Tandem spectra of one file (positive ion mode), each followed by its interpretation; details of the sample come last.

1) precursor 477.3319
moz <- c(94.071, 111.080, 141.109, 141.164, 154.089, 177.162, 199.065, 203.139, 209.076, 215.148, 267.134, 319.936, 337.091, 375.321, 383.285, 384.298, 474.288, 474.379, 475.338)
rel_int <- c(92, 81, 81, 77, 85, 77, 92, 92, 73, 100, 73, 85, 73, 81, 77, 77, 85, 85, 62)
Tentative composition C30H46NaO3+. Another ion of the same compound would help confirm this. It comes off at 507 s.

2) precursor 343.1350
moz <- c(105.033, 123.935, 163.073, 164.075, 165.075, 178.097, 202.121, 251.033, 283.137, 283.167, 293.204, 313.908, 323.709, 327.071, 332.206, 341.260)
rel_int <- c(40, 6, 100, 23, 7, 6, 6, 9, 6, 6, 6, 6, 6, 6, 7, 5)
Tentative composition C16H23O8+. This scan alone may not settle the call. Estimated probability 0.58. It comes off at 514 s.
Annotated peaks: m/z 105.033 C7H5O+; m/z 163.073 C10H11O2+

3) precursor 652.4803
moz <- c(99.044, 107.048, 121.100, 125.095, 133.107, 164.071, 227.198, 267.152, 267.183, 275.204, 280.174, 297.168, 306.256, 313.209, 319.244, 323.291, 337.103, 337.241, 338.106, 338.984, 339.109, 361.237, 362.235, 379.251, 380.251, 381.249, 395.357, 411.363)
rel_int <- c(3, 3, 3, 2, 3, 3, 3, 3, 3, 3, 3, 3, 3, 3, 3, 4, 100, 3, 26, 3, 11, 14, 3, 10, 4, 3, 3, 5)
Tentative composition C35H67NNaO8+. Another ion of the same compound would help confirm this. It comes off at 555 s.

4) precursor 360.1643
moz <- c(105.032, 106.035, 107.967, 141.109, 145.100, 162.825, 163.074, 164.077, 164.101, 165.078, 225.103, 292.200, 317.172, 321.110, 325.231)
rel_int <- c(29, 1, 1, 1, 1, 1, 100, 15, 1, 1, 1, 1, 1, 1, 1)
Tentative composition C16H26NO8+. This scan alone may not settle the call. Estimated probability 0.71. It comes off at 575 s.
Annotated peaks: m/z 105.032 C7H5O+; m/z 163.074 C10H11O2+

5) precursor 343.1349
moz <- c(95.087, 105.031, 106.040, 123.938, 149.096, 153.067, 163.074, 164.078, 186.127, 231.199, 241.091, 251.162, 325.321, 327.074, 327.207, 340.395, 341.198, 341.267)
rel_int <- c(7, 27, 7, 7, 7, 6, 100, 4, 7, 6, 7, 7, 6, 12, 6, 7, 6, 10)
Tentative composition C16H23O8+. This scan alone may not settle the call. Estimated probability 0.67. It comes off at 582 s.
Annotated peaks: m/z 95.087 C7H11+; m/z 105.031 C7H5O+; m/z 149.096 C10H13O+; m/z 163.074 C10H11O2+; m/z 241.091 C8H17O8+

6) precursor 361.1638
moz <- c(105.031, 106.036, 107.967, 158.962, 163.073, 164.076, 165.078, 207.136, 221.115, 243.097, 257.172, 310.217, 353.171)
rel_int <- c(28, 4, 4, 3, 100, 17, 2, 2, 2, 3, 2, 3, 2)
Tentative composition C20H25O6+. Another ion of the same compound would help confirm this. Estimated probability 0.65. It comes off at 584 s.
Annotated peaks: m/z 105.031 C7H5O+; m/z 163.073 C10H11O2+

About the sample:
Source: Homo sapiens
Acquired on: maXis
Material: skin swab
Project: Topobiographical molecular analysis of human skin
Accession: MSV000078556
